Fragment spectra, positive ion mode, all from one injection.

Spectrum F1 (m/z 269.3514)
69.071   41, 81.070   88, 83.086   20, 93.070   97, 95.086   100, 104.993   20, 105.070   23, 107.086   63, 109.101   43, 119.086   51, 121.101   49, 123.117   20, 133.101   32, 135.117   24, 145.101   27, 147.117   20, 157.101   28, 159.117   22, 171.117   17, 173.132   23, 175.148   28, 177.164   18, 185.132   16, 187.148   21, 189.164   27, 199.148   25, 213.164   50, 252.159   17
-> Low-mass fragments fit 69.071 C5H9+. Energy setting: 25.

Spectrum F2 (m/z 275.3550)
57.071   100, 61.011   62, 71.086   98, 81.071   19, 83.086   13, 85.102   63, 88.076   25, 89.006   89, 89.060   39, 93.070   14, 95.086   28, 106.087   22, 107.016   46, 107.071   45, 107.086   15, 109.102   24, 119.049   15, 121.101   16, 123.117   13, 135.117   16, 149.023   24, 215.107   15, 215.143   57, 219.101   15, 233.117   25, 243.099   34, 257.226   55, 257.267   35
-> Low-mass fragments fit 71.086 C5H11+, 57.071 C4H9+. Energy setting: 25.

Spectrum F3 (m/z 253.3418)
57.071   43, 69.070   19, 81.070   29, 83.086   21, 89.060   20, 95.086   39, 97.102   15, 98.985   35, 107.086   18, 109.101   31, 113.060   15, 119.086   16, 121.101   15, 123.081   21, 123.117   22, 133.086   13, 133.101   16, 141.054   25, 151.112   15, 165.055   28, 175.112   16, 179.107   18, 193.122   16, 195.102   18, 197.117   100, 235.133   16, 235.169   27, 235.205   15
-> Unassigned. Energy setting: 25.

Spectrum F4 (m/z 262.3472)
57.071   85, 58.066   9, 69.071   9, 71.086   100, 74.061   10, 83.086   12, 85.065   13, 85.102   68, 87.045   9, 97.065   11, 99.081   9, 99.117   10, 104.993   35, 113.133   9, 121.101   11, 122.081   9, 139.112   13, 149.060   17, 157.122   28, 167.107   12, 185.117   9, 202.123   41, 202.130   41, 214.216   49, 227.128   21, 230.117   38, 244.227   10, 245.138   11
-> Low-mass fragments fit 58.066 C3H8N+, 57.071 C4H9+. Energy setting: 25.

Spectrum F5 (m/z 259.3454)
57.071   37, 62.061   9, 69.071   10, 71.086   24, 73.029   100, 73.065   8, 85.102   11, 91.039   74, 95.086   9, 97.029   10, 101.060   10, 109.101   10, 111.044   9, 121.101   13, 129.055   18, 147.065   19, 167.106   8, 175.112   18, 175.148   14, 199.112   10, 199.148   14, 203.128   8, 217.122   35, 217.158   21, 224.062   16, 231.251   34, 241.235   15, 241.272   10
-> Low-mass fragments fit 57.071 C4H9+. Energy setting: 25.

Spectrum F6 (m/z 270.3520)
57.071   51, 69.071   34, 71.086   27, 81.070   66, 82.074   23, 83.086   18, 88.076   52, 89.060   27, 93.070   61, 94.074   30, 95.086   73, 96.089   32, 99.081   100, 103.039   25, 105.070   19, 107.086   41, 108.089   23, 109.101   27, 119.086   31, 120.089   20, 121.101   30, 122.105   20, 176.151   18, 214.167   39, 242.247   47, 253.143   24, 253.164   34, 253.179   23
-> Low-mass fragments fit 69.071 C5H9+, 57.071 C4H9+. Energy setting: 25.

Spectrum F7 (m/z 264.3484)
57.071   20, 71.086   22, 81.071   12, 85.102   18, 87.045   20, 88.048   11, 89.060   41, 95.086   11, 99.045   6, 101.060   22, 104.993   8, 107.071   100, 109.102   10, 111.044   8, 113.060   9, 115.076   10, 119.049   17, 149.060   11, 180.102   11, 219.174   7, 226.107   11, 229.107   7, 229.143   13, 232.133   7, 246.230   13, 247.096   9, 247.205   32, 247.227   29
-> Low-mass fragments fit 57.071 C4H9+. Energy setting: 25.

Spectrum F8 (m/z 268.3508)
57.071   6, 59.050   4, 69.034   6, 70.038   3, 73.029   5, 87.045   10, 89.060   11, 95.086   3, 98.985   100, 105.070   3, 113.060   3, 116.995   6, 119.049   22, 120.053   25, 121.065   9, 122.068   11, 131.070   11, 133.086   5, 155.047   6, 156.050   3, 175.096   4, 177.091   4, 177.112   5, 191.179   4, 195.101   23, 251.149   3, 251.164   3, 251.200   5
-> Low-mass fragments fit 57.071 C4H9+. Energy setting: 25.

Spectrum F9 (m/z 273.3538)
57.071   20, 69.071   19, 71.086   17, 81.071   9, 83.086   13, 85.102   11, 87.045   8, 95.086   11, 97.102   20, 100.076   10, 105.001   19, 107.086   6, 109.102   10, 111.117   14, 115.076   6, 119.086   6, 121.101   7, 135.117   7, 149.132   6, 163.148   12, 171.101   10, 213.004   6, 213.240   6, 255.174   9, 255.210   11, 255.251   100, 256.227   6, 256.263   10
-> Low-mass fragments fit 71.086 C5H11+, 69.071 C5H9+, 57.071 C4H9+. Energy setting: 25.

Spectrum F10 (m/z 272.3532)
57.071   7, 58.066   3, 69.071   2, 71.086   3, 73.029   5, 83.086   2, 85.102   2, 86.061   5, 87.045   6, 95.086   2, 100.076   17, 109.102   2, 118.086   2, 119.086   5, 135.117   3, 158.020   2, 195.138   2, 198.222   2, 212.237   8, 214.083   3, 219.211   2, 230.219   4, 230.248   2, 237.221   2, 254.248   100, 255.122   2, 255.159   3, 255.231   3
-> Low-mass fragments fit 57.071 C4H9+. Energy setting: 25.

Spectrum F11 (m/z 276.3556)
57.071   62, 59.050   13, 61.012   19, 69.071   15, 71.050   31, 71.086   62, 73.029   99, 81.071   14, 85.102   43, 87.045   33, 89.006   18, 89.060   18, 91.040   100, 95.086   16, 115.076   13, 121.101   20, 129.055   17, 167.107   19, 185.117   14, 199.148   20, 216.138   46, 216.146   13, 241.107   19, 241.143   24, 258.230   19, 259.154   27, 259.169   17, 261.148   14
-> Low-mass fragments fit 73.029 C3H5O2+, 71.086 C5H11+, 71.050 C4H7O+, 69.071 C5H9+, 59.050 C3H7O+. Energy setting: 25.

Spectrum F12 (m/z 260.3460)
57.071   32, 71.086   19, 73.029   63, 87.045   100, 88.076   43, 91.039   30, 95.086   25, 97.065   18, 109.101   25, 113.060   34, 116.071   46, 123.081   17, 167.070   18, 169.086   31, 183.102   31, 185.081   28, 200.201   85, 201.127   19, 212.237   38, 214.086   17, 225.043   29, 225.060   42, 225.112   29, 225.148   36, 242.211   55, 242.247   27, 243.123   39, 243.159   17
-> Low-mass fragments fit 57.071 C4H9+. Energy setting: 25.

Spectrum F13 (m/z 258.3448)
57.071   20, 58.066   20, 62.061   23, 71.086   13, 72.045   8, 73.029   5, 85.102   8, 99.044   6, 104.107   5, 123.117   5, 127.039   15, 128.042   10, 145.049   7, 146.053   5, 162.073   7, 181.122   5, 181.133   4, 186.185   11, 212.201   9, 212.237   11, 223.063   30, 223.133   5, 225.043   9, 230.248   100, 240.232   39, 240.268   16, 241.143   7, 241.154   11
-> Low-mass fragments fit 58.066 C3H8N+, 57.071 C4H9+. Energy setting: 25.

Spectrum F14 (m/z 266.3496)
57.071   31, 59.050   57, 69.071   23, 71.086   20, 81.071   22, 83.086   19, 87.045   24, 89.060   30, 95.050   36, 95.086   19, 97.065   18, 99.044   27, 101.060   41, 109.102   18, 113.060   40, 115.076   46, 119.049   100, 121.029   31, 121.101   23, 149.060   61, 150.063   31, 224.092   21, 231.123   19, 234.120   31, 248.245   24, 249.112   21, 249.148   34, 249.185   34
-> Low-mass fragments fit 59.050 C3H7O+, 57.071 C4H9+. Energy setting: 25.

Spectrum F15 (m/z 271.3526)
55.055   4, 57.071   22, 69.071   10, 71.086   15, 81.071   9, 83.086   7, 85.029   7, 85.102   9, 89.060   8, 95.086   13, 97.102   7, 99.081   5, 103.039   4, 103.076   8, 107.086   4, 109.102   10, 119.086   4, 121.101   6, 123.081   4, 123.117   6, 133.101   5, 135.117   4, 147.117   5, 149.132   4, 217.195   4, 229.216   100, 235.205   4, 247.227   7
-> Low-mass fragments fit 71.086 C5H11+, 69.071 C5H9+, 57.071 C4H9+. Energy setting: 25.

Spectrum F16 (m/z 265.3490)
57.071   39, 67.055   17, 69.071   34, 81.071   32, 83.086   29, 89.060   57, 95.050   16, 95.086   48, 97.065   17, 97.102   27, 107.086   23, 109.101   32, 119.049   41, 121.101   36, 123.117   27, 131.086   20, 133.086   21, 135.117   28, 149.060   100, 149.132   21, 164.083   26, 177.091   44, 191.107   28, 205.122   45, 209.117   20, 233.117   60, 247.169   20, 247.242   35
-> Low-mass fragments fit 57.071 C4H9+. Energy setting: 25.

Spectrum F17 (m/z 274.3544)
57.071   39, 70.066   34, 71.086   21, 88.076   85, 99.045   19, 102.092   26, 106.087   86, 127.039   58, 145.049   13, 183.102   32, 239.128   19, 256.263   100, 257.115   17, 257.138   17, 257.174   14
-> Low-mass fragments fit 71.086 C5H11+, 70.066 C4H8N+. Commonly read as 70.066 (proline immonium), though other structures fit. Energy setting: 25.

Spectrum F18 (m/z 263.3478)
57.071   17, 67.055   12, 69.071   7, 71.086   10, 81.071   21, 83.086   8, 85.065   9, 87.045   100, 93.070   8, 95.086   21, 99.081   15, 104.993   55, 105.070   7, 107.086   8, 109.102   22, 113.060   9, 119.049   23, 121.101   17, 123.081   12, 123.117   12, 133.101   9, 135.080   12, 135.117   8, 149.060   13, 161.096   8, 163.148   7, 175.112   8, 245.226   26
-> Low-mass fragments fit 57.071 C4H9+. Energy setting: 25.

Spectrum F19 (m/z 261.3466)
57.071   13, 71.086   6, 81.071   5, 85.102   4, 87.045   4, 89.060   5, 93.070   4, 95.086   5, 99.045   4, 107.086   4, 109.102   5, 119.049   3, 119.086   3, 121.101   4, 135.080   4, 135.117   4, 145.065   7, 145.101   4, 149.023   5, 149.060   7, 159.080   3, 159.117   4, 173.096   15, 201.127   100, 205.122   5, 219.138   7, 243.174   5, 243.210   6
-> Low-mass fragments fit 57.071 C4H9+. Energy setting: 25.

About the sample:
Source: Mus musculus
Acquired on: Thermo Q Exactive Plus Orbitrap
Study design: Mice were orally gavaged weekly for 12 weeks with 50 nm nanoplastic or 500 nm microplastic polystyrene particles, or PBS as control. Liver lipidomics was used to assess changes in hepatic lipid metabolism after particle ingestion.
Run details: dose: 100 mg/kg body weight weekly; material: liver; time: 12 weeks; treatment: 500 nm polystyrene microplastic; sample source: Liver
Study: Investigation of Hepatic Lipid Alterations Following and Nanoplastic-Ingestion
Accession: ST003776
